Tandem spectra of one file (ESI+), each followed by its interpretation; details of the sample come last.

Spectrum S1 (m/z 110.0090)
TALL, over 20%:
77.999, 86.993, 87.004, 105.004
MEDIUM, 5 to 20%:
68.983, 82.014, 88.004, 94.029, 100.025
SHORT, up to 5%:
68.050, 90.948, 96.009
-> Reads as magnesium adduct ion (MgC3H4NO2+). RT 0.3 min.

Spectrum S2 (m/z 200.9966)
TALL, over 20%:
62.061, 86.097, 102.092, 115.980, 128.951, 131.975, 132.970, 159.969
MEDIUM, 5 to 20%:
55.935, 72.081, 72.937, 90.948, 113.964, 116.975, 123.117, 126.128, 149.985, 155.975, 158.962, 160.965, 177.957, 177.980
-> Reads as inorganic or metal-containing ion. RT 0.3 min.

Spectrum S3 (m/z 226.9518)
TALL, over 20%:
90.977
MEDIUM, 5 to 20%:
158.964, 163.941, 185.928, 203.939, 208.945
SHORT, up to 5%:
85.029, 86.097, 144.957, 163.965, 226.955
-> Reads as salt cluster ion (C3HO4F3Na3+). This scan alone may not settle the call. RT 0.3 min.

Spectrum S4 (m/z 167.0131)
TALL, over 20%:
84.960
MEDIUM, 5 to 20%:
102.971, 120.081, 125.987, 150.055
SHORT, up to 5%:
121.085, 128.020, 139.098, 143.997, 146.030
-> Reads as calcium adduct ion (CaC5H7N2O2+). RT 0.3 min.

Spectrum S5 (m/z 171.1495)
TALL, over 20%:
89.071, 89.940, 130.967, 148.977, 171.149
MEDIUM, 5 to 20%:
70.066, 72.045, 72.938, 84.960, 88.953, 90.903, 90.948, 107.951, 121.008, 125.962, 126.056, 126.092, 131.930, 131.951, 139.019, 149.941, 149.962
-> Tentative composition C9H19N2O+. Some main peaks are unassigned, so the spectrum may be mixed. RT 0.3 min.

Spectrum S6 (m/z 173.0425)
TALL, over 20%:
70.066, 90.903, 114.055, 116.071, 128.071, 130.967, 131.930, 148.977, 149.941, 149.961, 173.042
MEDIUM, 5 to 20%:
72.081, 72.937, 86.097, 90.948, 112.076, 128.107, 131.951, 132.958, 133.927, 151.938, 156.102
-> Unknown. RT 0.3 min.

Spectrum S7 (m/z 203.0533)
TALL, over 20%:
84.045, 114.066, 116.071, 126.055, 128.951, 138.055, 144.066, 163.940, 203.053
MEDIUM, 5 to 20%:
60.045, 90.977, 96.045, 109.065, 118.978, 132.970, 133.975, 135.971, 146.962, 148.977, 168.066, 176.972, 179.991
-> Tentative composition C6H12NaO6+. This scan alone may not settle the call. Some main peaks are unassigned, so the spectrum may be mixed. RT 0.3 min.

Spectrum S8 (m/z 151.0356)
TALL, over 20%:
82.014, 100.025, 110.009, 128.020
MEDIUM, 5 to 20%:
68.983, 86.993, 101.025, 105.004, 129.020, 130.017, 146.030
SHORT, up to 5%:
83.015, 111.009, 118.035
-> Reads as magnesium adduct ion (MgC5H7N2O2+). RT 0.3 min.

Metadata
MS platform: Q Exactive
Study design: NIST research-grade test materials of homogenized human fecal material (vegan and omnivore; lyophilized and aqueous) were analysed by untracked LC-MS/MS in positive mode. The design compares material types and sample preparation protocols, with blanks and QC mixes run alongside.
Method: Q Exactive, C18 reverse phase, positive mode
Run type: blank
Dataset: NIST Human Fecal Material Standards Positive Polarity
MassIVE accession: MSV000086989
